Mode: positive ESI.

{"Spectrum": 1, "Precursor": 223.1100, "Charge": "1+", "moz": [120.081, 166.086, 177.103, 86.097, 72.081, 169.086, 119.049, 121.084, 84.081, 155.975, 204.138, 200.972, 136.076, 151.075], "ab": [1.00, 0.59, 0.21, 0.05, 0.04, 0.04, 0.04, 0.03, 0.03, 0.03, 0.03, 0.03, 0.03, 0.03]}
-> [M+H]+ of C11H14N2O3; a weak lead is Glycyl-phenylalanine, NCC(=O)NC(Cc1ccccc1)C(=O)O or something close to it. Eluted at 1.0 min.
Possible structures for C11H14N2O3 [M+H]+ (probability): Glycyl-phenylalanine, NCC(=O)NC(Cc1ccccc1)C(=O)O: 0.11; none of these: 0.89

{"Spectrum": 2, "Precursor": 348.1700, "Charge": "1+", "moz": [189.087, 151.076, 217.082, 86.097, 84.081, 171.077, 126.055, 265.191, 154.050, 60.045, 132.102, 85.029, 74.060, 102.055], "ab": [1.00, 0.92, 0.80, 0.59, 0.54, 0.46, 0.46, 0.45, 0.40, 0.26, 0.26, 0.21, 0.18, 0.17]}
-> Small ions: 102.055 C4H8NO2+, 86.097 C5H12N+, 85.029 C4H5O2+, 84.081 C5H10N+, 74.060 C3H8NO+, 60.045 C2H6NO+. Possible markers: 86.097 (leucine or isoleucine immonium), 84.081 (lysine or pipecolate immonium). Eluted at 0.9 min.

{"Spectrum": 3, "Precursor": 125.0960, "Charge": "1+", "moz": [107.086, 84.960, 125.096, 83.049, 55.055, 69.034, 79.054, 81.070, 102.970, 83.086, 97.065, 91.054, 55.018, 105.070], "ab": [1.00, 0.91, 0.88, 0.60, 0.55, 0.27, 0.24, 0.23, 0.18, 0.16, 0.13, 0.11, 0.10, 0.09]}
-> Neutral losses: H2O to 107.086, C3H6 to 83.049, C2H6O to 79.054, C4H8 to 69.034. Ion formula probably C8H13O+. Possibly formed in the source. Eluted at 1.0 min.

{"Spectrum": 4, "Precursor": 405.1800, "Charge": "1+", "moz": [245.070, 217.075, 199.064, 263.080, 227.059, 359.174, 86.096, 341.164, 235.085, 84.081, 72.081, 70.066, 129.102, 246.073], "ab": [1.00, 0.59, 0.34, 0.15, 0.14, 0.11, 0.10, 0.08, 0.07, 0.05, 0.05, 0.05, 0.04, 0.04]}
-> Neutral losses: CH2O2 to 359.174. Small ions: 86.096 C5H12N+, 84.081 C5H10N+. Formula candidates: C24H25N2O4+ (97% of fragment height); C16H29N4O6S+ (100% of fragment height). If right, neutral C24H24N2O4, [M+H]+. Eluted at 1.0 min.

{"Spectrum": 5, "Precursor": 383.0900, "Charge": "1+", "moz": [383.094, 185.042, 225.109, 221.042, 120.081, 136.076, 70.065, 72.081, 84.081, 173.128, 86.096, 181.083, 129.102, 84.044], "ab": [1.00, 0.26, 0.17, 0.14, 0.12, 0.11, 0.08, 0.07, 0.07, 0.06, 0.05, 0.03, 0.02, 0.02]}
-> Small ions: 120.081 C8H10N+, 86.096 C5H12N+, 84.081 C5H10N+, 84.044 C4H6NO+, 72.081 C4H10N+, 70.065 C4H8N+. Possible markers: 120.081 (phenylalanine immonium), 86.096 (leucine or isoleucine immonium), 84.081 (lysine or pipecolate immonium). Eluted at 1.1 min.

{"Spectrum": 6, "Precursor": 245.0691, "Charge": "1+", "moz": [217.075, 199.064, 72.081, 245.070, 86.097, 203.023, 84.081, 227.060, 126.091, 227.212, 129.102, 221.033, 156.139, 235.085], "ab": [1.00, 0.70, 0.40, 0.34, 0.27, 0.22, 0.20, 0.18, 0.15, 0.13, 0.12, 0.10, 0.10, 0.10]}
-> Neutral losses: H2O to 227.060, CO to 217.075, C3H6 to 203.023, CH2O2 to 199.064. Small ions: 86.097 C5H12N+, 84.081 C5H10N+, 72.081 C4H10N+. Possible markers: 86.097 (leucine or isoleucine immonium), 84.081 (lysine or pipecolate immonium). Formula candidates: C10H14ClN2O3+ (74% of fragment height). Eluted at 0.9 min.

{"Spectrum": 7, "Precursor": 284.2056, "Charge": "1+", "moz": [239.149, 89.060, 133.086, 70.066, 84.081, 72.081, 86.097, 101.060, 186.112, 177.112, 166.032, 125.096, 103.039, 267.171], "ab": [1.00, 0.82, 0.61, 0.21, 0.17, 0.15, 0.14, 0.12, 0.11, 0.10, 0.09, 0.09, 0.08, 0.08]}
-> Neutral losses: C2H7N to 239.149. Ion formula C12H30NO6+; adduct and structure open. Likely class: Organooxygen compounds. This scan alone may not settle the call. Eluted at 1.0 min.

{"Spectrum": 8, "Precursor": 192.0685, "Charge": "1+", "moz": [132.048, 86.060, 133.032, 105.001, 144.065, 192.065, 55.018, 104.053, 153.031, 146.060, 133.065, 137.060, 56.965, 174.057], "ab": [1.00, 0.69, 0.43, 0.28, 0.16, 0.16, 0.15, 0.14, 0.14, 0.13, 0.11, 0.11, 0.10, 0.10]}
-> Neutral losses: CH4S to 144.065, C2H4O2 to 132.048. Tentatively 3-(2-acetamidoethylsulfanyl)propanoic acid, CC(=O)NCCSCCC(=O)O (C7H13NO3S, [M+H]+). Eluted at 0.9 min.
Possible structures for C7H13NO3S [M+H]+ (probability): 3-(2-acetamidoethylsulfanyl)propanoic acid, CC(=O)NCCSCCC(=O)O: 0.67; none of these: 0.33

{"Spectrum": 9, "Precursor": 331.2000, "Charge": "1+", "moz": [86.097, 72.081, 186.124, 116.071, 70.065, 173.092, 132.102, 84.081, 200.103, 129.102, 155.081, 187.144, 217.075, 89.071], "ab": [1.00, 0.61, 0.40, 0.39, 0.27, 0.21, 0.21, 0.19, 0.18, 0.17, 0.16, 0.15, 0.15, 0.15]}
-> Small ions: 116.071 C5H10NO2+, 89.071 C3H9N2O+, 86.097 C5H12N+, 84.081 C5H10N+, 72.081 C4H10N+, 70.065 C4H8N+. Possible markers: 86.097 (leucine or isoleucine immonium), 84.081 (lysine or pipecolate immonium), 70.065 (proline immonium). Formula candidates: C19H27N2O3+ (84% of fragment height). If right, neutral C19H26N2O3, [M+H]+. Eluted at 1.0 min.

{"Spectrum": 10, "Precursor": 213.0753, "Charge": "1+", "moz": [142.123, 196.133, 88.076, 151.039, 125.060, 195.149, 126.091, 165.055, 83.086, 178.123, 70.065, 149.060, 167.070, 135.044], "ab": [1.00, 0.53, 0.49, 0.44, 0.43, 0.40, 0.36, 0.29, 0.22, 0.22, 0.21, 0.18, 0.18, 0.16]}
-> Neutral losses: CH2O2 to 167.070, CH2O2 + H2O to 149.060. Small ions: 83.086 C6H11+, 70.065 C4H8N+. Possible markers: 70.065 (proline immonium). Eluted at 1.1 min.

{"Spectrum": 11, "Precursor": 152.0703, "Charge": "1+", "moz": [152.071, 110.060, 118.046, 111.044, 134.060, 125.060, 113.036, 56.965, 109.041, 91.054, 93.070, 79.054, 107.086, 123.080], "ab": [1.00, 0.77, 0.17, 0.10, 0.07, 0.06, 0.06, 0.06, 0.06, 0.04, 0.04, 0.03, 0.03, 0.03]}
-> Neutral losses: C2H2O to 110.060. Likely formula C8H9NO2 ([M+H]+, ion C8H10NO2+). Eluted at 0.9 min.
Possible structures for C8H9NO2 [M+H]+ (probability): Acetaminophen, CC(=O)Nc1ccc(O)cc1: 0.23; 3-Acetamidophenol, CC(=O)Nc1cccc(O)c1: 0.09; N-[(E)-2-(furan-3-yl)ethenyl]acetamide, CC(=O)NC=Cc1ccoc1: 0.05; none of these: 0.63

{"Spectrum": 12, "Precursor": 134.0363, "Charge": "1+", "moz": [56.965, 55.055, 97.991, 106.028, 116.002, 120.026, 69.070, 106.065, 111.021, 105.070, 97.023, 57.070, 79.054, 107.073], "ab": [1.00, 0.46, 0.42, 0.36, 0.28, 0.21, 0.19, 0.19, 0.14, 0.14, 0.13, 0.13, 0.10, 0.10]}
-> Small ions: 69.070 C5H9+, 57.070 C4H9+, 55.055 C4H7+. Eluted at 0.9 min.

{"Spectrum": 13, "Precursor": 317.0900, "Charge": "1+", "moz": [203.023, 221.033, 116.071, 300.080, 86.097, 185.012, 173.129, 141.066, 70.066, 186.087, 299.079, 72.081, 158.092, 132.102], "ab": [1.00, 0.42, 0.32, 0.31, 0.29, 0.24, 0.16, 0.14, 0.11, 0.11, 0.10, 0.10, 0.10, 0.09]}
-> Neutral losses: H2O to 299.079. Ion formula probably C17H14N2NaO3+. This ion alone may not settle the call. Eluted at 0.9 min.

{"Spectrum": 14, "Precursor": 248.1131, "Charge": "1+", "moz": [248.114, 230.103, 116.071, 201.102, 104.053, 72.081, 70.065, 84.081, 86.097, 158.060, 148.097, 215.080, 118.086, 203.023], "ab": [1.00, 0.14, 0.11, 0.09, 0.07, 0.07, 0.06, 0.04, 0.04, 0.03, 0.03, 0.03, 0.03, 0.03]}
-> Neutral losses: H2O to 230.103, C5H8O4 to 116.071, C6H8O6 to 72.081. Small ions: 148.097 C6H14NO3+, 118.086 C5H12NO2+, 116.071 C5H10NO2+, 86.097 C5H12N+, 84.081 C5H10N+, 72.081 C4H10N+, 70.065 C4H8N+. Possible markers: 86.097 (leucine or isoleucine immonium), 84.081 (lysine or pipecolate immonium), 70.065 (proline immonium). Eluted at 0.9 min.

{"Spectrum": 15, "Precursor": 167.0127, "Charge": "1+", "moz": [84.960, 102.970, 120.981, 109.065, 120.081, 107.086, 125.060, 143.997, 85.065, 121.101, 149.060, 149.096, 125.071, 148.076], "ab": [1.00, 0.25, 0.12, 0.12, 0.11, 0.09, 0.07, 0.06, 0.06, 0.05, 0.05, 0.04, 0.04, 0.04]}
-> Probably not a sample metabolite as such: calcium adduct ion, CaC5H7N2O2+. This scan alone may not settle the call. Eluted at 1.1 min.

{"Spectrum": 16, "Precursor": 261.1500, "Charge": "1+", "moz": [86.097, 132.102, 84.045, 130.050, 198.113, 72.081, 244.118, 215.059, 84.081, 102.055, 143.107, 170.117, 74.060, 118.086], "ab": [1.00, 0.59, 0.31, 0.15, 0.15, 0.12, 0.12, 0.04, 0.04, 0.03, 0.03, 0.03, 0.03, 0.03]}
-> Small ions: 72.081 C4H10N+. Eluted at 1.1 min.

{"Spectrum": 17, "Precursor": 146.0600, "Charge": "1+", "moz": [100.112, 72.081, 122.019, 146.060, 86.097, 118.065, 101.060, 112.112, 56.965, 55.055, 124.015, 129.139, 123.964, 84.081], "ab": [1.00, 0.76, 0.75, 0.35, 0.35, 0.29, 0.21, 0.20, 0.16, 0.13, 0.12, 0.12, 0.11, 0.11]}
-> Neutral losses: CO to 118.065. Ion formula probably C9H8NO+. Possibly formed in the source. Much of the strong signal is not assigned to this ion. Eluted at 0.9 min.

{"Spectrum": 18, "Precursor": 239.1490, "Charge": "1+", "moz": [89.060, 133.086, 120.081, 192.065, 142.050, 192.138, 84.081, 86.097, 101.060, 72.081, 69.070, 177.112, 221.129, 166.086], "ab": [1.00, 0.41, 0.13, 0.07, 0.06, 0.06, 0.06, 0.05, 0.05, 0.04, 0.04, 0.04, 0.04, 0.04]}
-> Small ions: 120.081 C8H10N+, 89.060 C4H9O2+, 84.081 C5H10N+. Possible markers: 89.060 (polyethylene glycol unit). Formula candidates: C10H23O6+ (44% of fragment height). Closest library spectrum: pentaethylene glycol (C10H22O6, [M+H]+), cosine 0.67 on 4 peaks; too weak to name it. Eluted at 0.9 min.

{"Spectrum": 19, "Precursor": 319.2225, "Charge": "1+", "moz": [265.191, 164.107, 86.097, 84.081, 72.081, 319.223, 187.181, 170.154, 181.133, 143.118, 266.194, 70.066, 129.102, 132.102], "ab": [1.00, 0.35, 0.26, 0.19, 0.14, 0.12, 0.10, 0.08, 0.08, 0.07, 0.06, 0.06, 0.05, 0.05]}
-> Neutral losses: 3 H2O to 265.191, C5H8O4 to 187.181. Small ions: 86.097 C5H12N+, 84.081 C5H10N+, 72.081 C4H10N+, 70.066 C4H8N+. Possible markers: 86.097 (leucine or isoleucine immonium), 84.081 (lysine or pipecolate immonium). Formula candidates: C15H31N2O5+ (92% of fragment height). Eluted at 1.1 min.

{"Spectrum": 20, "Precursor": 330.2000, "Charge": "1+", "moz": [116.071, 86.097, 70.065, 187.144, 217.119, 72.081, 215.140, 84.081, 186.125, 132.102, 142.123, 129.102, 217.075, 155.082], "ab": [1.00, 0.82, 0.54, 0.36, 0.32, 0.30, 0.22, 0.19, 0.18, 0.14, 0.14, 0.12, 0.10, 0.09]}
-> [M+H]+ of C15H27N3O5; a weak lead is Ile-Thr-Pro, CCC(C)C(N)C(=O)NC(C(=O)N1CCCC1C(=O)O)C(C)O or something close to it. Eluted at 1.0 min.
Possible structures for C15H27N3O5 [M+H]+ (probability): Ile-Thr-Pro, CCC(C)C(N)C(=O)NC(C(=O)N1CCCC1C(=O)O)C(C)O: 0.09; Leu-Thr-Pro, CC(C)CC(N)C(=O)NC(C(=O)N1CCCC1C(=O)O)C(C)O: 0.07; none of these: 0.84

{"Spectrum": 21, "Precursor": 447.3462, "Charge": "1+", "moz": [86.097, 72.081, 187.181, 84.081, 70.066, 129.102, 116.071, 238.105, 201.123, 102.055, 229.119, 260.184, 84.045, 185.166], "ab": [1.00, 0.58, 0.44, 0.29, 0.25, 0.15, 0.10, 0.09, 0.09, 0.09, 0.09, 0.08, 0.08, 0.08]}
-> Small ions: 116.071 C5H10NO2+, 102.055 C4H8NO2+, 86.097 C5H12N+, 84.081 C5H10N+, 84.045 C4H6NO+, 72.081 C4H10N+, 70.066 C4H8N+. Possible markers: 86.097 (leucine or isoleucine immonium), 84.081 (lysine or pipecolate immonium), 70.066 (proline immonium). Eluted at 0.9 min.

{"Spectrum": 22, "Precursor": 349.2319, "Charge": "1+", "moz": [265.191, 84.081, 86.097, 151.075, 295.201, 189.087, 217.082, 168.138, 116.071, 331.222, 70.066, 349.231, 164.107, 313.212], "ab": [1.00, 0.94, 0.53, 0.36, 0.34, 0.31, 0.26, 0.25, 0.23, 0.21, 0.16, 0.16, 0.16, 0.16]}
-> Neutral losses: H2O to 331.222, 2 H2O to 313.212, 3 H2O to 295.201. Likely formula C16H32N2O6 ([M+H]+, ion C16H33N2O6+). Eluted at 0.9 min.

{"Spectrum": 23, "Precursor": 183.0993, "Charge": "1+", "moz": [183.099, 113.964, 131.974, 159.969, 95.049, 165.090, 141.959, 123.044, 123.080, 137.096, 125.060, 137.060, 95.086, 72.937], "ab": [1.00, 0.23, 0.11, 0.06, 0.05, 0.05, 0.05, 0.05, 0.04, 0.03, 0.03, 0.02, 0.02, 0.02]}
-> Neutral losses: H2O to 165.090. Ion formula probably C6H11N6O+. This scan alone may not settle the call. Eluted at 0.9 min.

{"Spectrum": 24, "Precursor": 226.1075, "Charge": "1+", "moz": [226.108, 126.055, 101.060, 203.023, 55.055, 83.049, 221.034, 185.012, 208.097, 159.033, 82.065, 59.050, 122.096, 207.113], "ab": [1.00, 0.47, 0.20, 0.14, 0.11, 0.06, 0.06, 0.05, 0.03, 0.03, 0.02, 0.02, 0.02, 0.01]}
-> Likely formula C11H15NO4 ([M+H]+, ion C11H16NO4+). Eluted at 0.9 min.
Possible structures for C11H15NO4 [M+H]+ (probability): 5-(3-hydroxy-2-methyl-4-oxo-1-pyridinyl)pentanoic acid, Cc1c(O)c(=O)ccn1CCCCC(=O)O: 0.25; Cc1cc(O)cc(=O)n1CCCCC(=O)O (in silico): 0.04; none of these: 0.71

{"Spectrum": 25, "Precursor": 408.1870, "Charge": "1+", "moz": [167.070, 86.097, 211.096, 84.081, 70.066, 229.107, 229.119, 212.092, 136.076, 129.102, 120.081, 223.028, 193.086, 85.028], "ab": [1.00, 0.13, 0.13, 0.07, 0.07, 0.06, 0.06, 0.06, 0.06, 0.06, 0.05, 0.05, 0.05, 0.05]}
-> Likely formula C17H26O10 ([M+NH4]+, ion C17H30NO10+). This scan alone may not settle the call. Eluted at 0.9 min.
Possible structures for C17H26O10 [M+NH4]+ (probability): COc1cc(CC(O)CO)cc(OC)c1OC1OC(CO)C(O)C(O)C1O: 0.47; Todatriol glucoside, COc1cc(CC(O)COC2OC(CO)C(O)C(O)C2O)cc(O)c1OC: 0.09; COc1cc(CC(O)COC2OC(CO)C(O)C(O)C2O)cc(OC)c1O: 0.06; none of these: 0.38

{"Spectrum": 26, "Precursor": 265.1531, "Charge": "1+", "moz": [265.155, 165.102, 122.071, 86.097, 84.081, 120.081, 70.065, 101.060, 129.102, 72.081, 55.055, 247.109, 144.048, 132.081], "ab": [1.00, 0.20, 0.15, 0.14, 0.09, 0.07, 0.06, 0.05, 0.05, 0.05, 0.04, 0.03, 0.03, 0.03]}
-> Likely formula C14H20N2O3 ([M+H]+, ion C14H21N2O3+). Eluted at 1.0 min.

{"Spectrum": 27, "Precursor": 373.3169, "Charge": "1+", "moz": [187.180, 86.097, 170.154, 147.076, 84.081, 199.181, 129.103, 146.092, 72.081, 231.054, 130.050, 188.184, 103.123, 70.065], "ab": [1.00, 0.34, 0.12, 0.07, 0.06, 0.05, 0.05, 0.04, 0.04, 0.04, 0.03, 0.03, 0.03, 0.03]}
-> Small ions: 86.097 C5H12N+, 84.081 C5H10N+. Possible markers: 86.097 (leucine or isoleucine immonium). Formula candidates: C19H41N4O3+ (87% of fragment height). Eluted at 0.9 min.

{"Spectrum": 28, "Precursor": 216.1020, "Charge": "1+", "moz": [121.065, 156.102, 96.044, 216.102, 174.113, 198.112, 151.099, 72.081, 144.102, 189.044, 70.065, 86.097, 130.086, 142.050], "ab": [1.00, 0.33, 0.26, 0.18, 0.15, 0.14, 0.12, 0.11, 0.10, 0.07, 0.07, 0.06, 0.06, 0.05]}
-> Ion formula probably C13H14NO2+. Eluted at 0.9 min.

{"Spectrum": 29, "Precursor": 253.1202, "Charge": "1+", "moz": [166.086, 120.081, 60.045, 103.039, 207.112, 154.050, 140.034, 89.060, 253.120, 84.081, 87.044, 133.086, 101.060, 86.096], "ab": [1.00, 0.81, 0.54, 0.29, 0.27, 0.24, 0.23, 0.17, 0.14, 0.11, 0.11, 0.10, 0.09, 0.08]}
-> [M+H]+ of C12H16N2O4; a weak lead is Ser-phe, NC(CO)C(=O)NC(Cc1ccccc1)C(=O)O or something close to it. Eluted at 1.0 min.
Possible structures for C12H16N2O4 [M+H]+ (probability): Ser-phe, NC(CO)C(=O)NC(Cc1ccccc1)C(=O)O: 0.51; none of these: 0.49

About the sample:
Source: Homo sapiens
Acquired on: Q Exactive
Extract: ethanol-water (9:1)
Material: feces
Method: C18 positive ESI, Q Exactive
Clinical group: healthy
Project: Amerindians UrbanizationGradient
Keywords: feces, urine, skin, urban
